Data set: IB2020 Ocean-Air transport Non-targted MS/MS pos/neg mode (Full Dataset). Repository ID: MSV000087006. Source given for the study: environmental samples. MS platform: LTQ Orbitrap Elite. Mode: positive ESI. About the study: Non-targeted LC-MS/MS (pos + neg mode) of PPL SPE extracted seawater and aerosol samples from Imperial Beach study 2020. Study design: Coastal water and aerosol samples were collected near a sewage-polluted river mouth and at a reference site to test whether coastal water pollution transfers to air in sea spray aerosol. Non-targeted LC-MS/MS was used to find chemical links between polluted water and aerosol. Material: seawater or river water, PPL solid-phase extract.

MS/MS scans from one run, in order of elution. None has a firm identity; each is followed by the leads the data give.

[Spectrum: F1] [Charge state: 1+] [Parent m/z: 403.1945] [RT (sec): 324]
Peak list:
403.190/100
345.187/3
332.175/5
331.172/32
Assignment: C17H32NaO9+; most likely C17H32O9 as [M+Na]+. No structure assigned. Estimated probability 0.83.
Structure candidates for C17H32O9 [M+Na]+, most likely first: C=CCOCCOCCOCCOCCOCCOCCOCC(=O)O (0.21) | C=COCCOCCOCCOCCOCCOCCOCCC(=O)O (0.13) | C=CC(=O)OCCOCCOCCOCCOCCOCCOCCO (0.04) | not listed (0.62)
Peak assignments: m/z 331.172 C14H28NaO7+ loss of C3H4O2 | m/z 345.187 C15H30NaO7+ loss of C2H2O2 | m/z 403.190 C17H32NaO9+ (precursor)

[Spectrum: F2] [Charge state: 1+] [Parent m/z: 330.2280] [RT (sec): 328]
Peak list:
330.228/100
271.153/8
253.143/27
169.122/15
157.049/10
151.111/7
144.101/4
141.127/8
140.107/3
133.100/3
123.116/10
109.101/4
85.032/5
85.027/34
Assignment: Composition C17H32NO5+; not identified further. Likely class: Fatty Acyls. Estimated probability 1.00.
Peak assignments: m/z 109.101 C8H13+ | m/z 123.116 C9H15+ | m/z 133.100 C10H13+ loss of C7H19NO5 | m/z 140.107 C8H14NO+ loss of C9H18O4 | m/z 141.127 C9H17O+ loss of C8H15NO4 | m/z 144.101 C7H14NO2+ loss of C10H18O3 | m/z 151.111 C10H15O+ loss of C7H17NO4 | m/z 157.049 C7H9O4+ loss of C10H23NO | m/z 169.122 C10H17O2+ loss of C7H15NO3 | m/z 253.143 C14H21O4+ loss of C3H11NO | m/z 271.153 C14H23O5+ loss of C3H9N | m/z 330.228 C17H32NO5+ (precursor)

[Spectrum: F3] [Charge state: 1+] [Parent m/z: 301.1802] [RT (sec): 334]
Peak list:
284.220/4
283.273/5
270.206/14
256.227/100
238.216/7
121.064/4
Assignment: Composition C19H25O3+; not identified further. A better scan would help confirm this.

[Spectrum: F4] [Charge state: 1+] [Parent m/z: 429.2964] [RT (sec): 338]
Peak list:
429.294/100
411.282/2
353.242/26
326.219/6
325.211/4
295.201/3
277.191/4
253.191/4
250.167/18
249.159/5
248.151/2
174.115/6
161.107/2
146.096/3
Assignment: Tentative composition C22H41N2O6+. Estimated probability 0.56.
Peak assignments: m/z 146.096 C10H12N+ | m/z 161.107 C10H13N2+ | m/z 174.115 C11H14N2+• | m/z 250.167 C14H22N2O2+• | m/z 253.191 C14H25N2O2+ loss of C8H16O4 | m/z 295.201 C16H27N2O3+ loss of C6H14O3 | m/z 325.211 C17H29N2O4+ loss of C5H12O2 | m/z 326.219 C17H30N2O4+• | m/z 353.242 C19H33N2O4+ loss of C3H8O2 | m/z 411.282 C22H39N2O5+ loss of H2O | m/z 429.294 C22H41N2O6+ (precursor)

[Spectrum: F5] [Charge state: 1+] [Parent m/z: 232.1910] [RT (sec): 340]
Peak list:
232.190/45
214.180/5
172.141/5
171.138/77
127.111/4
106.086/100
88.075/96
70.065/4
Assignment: [M+H]+ of C12H25NO3, probably N,N-bis(2-hydroxyethyl)octanamide, CCCCCCCC(=O)N(CCO)CCO. Likely class: Fatty Acyls. Estimated probability 0.78.
Structure candidates for C12H25NO3 [M+H]+, most likely first: N,N-bis(2-hydroxyethyl)octanamide, CCCCCCCC(=O)N(CCO)CCO (0.78) | not listed (0.22)
Peak assignments: m/z 70.065 C4H8N+ loss of C8H18O3 | m/z 88.075 C4H10NO+ loss of C8H16O2 | m/z 106.086 C4H12NO2+ loss of C8H14O | m/z 127.111 C8H15O+ loss of C4H11NO2 | m/z 171.138 C10H19O2+ loss of C2H7NO | m/z 214.180 C12H24NO2+ loss of H2O | m/z 232.190 C12H26NO3+ (precursor)

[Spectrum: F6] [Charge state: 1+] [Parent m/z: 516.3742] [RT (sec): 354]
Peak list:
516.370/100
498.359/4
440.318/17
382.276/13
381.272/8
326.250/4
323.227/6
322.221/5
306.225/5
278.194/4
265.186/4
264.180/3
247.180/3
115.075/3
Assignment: Composition C24H54NO10+; not identified further. A better scan would help confirm this.

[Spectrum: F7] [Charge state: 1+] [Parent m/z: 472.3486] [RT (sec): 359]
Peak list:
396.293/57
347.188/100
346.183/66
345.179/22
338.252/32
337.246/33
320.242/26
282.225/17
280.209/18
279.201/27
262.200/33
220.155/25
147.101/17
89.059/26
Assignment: Fragments with one fitting formula: 147.101 C7H15O3+, 89.059 C4H9O2+. Often a marker: 89.059 (polyethylene glycol unit); isomers are possible. No formula scored well. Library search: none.

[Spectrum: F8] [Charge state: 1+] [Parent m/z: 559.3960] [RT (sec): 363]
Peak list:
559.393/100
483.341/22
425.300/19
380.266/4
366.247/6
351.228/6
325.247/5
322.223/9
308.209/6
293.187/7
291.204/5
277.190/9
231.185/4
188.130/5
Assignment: No formula scored well. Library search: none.

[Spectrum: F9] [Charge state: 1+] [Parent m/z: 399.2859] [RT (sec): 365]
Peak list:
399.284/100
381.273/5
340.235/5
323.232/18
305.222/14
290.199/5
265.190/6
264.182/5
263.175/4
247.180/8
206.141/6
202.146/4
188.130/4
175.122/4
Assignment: Losses from the precursor: H2O to 381.273. Ranked ion formulas (unconfirmed): C21H39N2O5+ (84% of fragment height). Top candidate: [M+H]+ of C21H38N2O5. Assuming C21H39N2O5+: fragment formulas: 381.273 C21H37N2O4+, 323.232 C18H31N2O3+, 305.222 C18H29N2O2+, 265.190 C15H25N2O2+, 175.122 C11H15N2+. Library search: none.

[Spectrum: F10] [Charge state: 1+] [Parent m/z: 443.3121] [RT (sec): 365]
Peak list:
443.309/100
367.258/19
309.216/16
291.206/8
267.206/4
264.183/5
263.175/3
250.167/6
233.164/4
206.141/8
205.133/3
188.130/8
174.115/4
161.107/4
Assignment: Fragments with one fitting formula: 161.107 C10H13N2+. No formula scored well. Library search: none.

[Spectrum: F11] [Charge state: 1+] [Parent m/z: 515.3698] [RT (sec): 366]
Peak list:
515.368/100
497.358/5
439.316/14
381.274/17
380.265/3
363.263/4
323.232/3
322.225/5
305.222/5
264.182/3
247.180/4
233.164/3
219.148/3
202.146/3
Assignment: Ranked ion formulas (unconfirmed): C27H51N2O7+ (86% of fragment height). Top candidate: [M+H]+ of C27H50N2O7. Assuming C27H51N2O7+: fragments: 497.358 C27H49N2O6+, 439.316 C24H43N2O5+, 381.274 C21H37N2O4+, 323.232 C18H31N2O3+, 247.180 C15H23N2O+, 233.164 C14H21N2O+, 219.148 C13H19N2O+. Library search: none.

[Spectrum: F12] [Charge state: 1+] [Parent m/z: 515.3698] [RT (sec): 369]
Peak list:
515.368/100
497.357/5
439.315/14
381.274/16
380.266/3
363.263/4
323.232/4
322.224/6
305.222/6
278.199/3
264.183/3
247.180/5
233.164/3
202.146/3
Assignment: Losses from the precursor: H2O to 497.357. No formula scored well. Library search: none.

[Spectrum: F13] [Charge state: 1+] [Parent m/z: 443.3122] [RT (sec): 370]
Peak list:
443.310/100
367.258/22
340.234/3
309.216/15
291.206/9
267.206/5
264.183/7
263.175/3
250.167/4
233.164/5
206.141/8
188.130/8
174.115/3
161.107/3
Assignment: Fragments with one fitting formula: 161.107 C10H13N2+. No formula scored well. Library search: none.

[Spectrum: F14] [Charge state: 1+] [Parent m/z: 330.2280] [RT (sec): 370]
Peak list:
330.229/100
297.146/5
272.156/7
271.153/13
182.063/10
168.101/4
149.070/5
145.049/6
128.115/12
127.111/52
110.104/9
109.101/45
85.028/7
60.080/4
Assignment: Losses from the precursor: C3H9N to 271.153. Fragments with one fitting formula: 127.111 C8H15O+, 109.101 C8H13+, 85.028 C4H5O2+, 60.080 C3H10N+. Ranked ion formulas (unconfirmed): C17H32NO5+ (61% of fragment height). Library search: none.

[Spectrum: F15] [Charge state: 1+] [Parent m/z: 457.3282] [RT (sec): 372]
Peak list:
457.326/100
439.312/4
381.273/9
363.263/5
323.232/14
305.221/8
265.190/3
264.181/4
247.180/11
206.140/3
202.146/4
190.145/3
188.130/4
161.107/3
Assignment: Tentative composition C24H45N2O6+. Estimated probability 0.56.
Peak assignments: m/z 161.107 C10H13N2+ | m/z 188.130 C12H16N2+• | m/z 190.145 C12H18N2+• | m/z 202.146 C13H18N2+• | m/z 206.140 C12H18N2O+• | m/z 247.180 C15H23N2O+ | m/z 264.181 C15H24N2O2+• | m/z 265.190 C15H25N2O2+ loss of C9H20O4 | m/z 323.232 C18H31N2O3+ loss of C6H14O3 | m/z 363.263 C21H35N2O3+ loss of C3H10O3 | m/z 381.273 C21H37N2O4+ loss of C3H8O2 | m/z 457.326 C24H45N2O6+ (precursor)

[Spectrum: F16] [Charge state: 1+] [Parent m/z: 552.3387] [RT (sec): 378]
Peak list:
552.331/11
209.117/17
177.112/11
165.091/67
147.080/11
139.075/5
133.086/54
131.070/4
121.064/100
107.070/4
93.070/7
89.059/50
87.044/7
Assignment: [M+NH4]+ of C26H46O11, probably OCCOCCOCCOCCOCCOCCOCCOCCOCCOCCOc1ccccc1. Likely class: Phenol ethers. Estimated probability 0.74.
Structure candidates for C26H46O11 [M+NH4]+, most likely first: OCCOCCOCCOCCOCCOCCOCCOCCOCCOCCOc1ccccc1 (0.74) | not listed (0.26)
Peak assignments: m/z 87.044 C4H7O2+ | m/z 89.059 C4H9O2+ | m/z 93.070 C7H9+ | m/z 107.070 C4H11O3+ | m/z 121.064 C8H9O+ | m/z 131.070 C6H11O3+ | m/z 133.086 C6H13O3+ | m/z 139.075 C8H11O2+ | m/z 147.080 C10H11O+ | m/z 165.091 C10H13O2+ | m/z 177.112 C8H17O4+ | m/z 209.117 C12H17O3+ | m/z 552.331 C26H50NO11+ (precursor)

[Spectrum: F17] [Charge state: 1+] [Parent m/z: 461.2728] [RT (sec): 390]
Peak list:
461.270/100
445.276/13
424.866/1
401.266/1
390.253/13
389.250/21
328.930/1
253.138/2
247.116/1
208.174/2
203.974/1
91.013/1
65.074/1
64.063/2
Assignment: Composition C21H42NaO9+; not identified further. A better scan would help confirm this.

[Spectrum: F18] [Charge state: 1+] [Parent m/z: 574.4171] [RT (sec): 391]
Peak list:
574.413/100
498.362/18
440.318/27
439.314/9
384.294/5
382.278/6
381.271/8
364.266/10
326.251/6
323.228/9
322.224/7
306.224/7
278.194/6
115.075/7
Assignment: Tentative composition C27H60NO11+. A better scan would help confirm this. Estimated probability 0.82.
Peak assignments: m/z 115.075 C6H11O2+ | m/z 278.194 C13H28NO5+ | m/z 382.278 C18H40NO7+ loss of C9H20O4 | m/z 440.318 C21H46NO8+ loss of C6H14O3 | m/z 498.362 C24H52NO9+ loss of C3H8O2 | m/z 574.413 C27H60NO11+ (precursor)

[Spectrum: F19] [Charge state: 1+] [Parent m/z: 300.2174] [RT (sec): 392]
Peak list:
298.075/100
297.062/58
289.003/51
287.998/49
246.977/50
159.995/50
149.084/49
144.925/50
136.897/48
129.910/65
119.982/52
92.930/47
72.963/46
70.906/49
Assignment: Composition C16H30NO4+; not identified further. A better scan would help confirm this.

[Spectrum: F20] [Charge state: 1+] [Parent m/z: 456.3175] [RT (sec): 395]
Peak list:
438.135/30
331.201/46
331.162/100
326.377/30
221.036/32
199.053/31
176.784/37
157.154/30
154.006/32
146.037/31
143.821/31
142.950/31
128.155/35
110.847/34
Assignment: Composition C21H46NO9+; not identified further. A better scan would help confirm this.

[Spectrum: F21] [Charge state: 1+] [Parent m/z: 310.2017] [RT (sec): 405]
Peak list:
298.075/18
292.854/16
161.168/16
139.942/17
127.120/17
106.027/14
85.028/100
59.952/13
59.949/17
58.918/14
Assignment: Tentative composition C17H28NO4+.

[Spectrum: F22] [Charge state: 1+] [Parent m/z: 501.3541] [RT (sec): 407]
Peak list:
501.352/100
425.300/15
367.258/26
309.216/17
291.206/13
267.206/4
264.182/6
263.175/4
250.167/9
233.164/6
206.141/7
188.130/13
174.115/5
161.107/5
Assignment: Fragments with one fitting formula: 161.107 C10H13N2+. No formula scored well. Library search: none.

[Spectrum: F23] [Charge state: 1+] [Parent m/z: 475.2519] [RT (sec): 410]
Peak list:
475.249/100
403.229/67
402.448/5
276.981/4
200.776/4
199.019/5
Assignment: C21H40NaO10+; most likely C21H40O10 as [M+Na]+. No structure assigned. A better scan would help confirm this. Estimated probability 0.78.
Peak assignments: m/z 403.229 C18H36NaO8+ loss of C3H4O2 | m/z 475.249 C21H40NaO10+ (precursor)

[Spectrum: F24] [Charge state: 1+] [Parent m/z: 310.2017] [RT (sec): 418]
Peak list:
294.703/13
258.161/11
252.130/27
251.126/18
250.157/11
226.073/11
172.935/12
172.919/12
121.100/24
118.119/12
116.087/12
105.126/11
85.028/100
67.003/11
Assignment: Composition C17H28NO4+; not identified further. A better scan would help confirm this.

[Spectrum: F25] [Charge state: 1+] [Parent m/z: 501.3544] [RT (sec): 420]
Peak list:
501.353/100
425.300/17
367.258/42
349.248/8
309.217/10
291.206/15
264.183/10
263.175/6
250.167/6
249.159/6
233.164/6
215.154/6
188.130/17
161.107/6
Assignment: Fragments with one fitting formula: 161.107 C10H13N2+. Ranked ion formulas (unconfirmed): C27H45N6O3+ (100% of fragment height). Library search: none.

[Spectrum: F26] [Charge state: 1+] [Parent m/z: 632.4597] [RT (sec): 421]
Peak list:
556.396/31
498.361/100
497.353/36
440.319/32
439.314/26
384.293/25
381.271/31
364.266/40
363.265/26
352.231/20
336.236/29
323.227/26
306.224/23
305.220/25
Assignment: Composition C30H66NO12+; not identified further. A better scan would help confirm this.

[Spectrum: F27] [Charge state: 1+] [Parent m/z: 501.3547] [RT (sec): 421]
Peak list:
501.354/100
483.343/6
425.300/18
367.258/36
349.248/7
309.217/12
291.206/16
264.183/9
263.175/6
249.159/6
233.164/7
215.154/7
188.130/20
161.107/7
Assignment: Losses from the precursor: H2O to 483.343. Fragments with one fitting formula: 161.107 C10H13N2+. No formula scored well. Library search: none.

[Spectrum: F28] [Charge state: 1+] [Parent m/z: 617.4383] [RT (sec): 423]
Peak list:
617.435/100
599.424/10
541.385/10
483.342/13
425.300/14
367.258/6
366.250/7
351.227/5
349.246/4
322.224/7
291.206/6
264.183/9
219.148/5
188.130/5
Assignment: Tentative composition C30H63O12+. What was isolated is the M+2 isotope of that ion.

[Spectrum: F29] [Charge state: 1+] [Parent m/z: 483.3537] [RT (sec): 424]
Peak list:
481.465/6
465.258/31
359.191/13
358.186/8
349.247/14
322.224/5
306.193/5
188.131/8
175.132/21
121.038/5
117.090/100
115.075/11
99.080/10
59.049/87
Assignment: [M+H]+ of C24H50O9; a weak lead is PPG (8), CC(O)COC(C)COC(C)COC(C)COC(C)COC(C)COC(C)COC(C)CO or something close to it. A better scan would help confirm this. Estimated probability 0.69.
Structure candidates for C24H50O9 [M+H]+, most likely first: PPG (8), CC(O)COC(C)COC(C)COC(C)COC(C)COC(C)COC(C)COC(C)CO (0.42) | CC(O)COC(C)COC(C)COC(C)COCC(C)OCC(C)OCC(C)OCC(C)O (0.17) | not listed (0.41)
Peak assignments: m/z 59.049 C3H7O+ | m/z 99.080 C6H11O+ | m/z 115.075 C6H11O2+ | m/z 117.090 C6H13O2+ | m/z 175.132 C9H19O3+
